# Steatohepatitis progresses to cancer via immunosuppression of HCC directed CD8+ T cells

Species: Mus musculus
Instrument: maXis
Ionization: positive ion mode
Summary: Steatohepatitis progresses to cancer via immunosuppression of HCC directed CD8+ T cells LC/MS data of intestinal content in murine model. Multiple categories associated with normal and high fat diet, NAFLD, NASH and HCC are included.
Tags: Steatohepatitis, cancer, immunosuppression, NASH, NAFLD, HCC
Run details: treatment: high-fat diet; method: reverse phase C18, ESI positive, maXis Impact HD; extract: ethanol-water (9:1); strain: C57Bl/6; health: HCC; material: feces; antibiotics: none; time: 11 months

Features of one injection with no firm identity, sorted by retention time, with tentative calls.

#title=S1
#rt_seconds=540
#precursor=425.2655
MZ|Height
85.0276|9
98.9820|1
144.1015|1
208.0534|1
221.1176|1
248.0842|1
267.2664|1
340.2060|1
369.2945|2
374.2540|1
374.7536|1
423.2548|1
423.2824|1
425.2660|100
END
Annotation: A weak lead: LPA 17:0, C20H41O7P, [M+H]+. A better scan would help confirm this. Estimated probability 0.54.
Peaks:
  85.0276 C4H5O2+
  221.1176 C13H17O3+
  425.2660 C20H42O7P+ precursor

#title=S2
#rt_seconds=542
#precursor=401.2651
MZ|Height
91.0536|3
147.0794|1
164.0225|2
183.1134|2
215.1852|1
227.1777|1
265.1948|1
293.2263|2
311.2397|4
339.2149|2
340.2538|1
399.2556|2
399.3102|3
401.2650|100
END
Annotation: Tentative composition C23H38NaO4+. A better scan would help confirm this.

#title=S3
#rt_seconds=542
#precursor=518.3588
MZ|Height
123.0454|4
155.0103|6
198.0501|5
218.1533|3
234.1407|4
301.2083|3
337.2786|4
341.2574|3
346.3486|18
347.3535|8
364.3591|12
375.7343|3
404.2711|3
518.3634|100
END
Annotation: No confident match or formula.

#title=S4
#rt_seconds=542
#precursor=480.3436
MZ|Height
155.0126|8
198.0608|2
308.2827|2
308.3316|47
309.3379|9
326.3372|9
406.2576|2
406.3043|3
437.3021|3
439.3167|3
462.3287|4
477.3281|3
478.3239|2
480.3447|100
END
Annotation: Tentative composition C24H51NO6P+. A better scan would help confirm this. Estimated probability 0.81.
Peaks:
  308.3316 C21H42N+
  437.3021 C22H46O6P+ (C2H5N lost)
  439.3167 C22H48O6P+ (C2H3N lost)
  480.3447 C24H51NO6P+ precursor

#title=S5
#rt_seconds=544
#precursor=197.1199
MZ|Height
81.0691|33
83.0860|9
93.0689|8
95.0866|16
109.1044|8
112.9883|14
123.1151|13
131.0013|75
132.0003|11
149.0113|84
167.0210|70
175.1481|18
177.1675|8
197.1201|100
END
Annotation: Unassigned.

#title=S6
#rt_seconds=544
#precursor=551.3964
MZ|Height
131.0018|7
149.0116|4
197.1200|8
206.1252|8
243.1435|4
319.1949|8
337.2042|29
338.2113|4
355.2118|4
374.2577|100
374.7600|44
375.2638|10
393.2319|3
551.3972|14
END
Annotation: Tentative composition C31H56N2O4P+. Another ion of the same compound would help confirm this. Estimated probability 0.61.

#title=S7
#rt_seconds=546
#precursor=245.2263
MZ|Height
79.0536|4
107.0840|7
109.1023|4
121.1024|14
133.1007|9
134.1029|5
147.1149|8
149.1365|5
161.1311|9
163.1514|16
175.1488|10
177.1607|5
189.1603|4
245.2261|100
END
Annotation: Tentative composition C18H29+. A better scan would help confirm this.

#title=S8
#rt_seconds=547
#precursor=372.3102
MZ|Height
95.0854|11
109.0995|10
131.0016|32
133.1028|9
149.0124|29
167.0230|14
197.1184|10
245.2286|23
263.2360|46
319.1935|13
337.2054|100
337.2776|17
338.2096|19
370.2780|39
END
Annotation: Tentative composition C21H42NO4+. A better scan would help confirm this. Some main peaks are unassigned, so the spectrum may be mixed.

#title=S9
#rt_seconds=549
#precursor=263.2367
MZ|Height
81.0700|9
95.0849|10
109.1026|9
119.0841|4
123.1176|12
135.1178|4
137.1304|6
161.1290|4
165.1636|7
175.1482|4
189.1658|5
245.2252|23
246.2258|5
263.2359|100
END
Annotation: The ion is C18H31O+. A better scan would help confirm this. Estimated probability 0.95.
Peaks:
  81.0700 C6H9+
  95.0849 C7H11+
  123.1176 C9H15+
  165.1636 C12H21+ (C6H10O lost)
  175.1482 C13H19+ (C5H12O lost)
  245.2252 C18H29+ (H2O lost)
  263.2359 C18H31O+ precursor

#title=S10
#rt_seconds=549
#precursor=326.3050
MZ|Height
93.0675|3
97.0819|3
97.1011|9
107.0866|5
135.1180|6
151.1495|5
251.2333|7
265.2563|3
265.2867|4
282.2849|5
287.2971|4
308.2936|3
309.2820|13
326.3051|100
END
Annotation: The ion is C20H40NO2+.

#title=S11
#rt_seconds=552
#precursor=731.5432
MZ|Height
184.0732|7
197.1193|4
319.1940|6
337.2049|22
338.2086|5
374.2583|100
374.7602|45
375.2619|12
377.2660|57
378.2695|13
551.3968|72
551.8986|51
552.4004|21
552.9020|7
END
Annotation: The ion is C42H76NaO8+.

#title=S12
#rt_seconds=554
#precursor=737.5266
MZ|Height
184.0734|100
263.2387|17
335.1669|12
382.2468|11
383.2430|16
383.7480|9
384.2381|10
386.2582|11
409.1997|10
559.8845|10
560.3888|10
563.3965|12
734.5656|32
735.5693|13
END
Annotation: A weak lead: SM 36:6;O3, C41H73N2O7P, [M+H]+. Estimated probability 0.66.
Peaks:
  184.0734 C5H15NO4P+
  409.1997 C21H32NO5P+•
  563.3965 C32H56N2O4P+

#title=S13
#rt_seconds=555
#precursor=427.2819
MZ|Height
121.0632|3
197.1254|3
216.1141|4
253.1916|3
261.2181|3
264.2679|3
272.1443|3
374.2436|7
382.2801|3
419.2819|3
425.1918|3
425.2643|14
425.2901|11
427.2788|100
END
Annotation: Tentative composition C25H40NaO4+. Another ion of the same compound would help confirm this.

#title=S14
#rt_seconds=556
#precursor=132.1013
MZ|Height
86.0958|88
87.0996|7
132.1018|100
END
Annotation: Likely formula C6H13NO2 ([M+H]+, ion C6H14NO2+). Estimated probability 0.99.
Chance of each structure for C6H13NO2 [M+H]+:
  Leucine, CC(C)CC(N)C(=O)O 28%
  Isoleucine, CCC(C)C(N)C(=O)O 8%
  other 64%
Peaks:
  86.0958 C5H12N+ (CH2O2 lost)
  132.1018 C6H14NO2+ precursor

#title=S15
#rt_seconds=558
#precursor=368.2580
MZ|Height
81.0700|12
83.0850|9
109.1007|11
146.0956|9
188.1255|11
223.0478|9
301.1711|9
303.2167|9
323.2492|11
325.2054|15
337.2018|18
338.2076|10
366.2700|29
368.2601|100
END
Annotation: Low-mass fragments fit 109.1007 C8H13+, 83.0850 C6H11+, 81.0700 C6H9+.
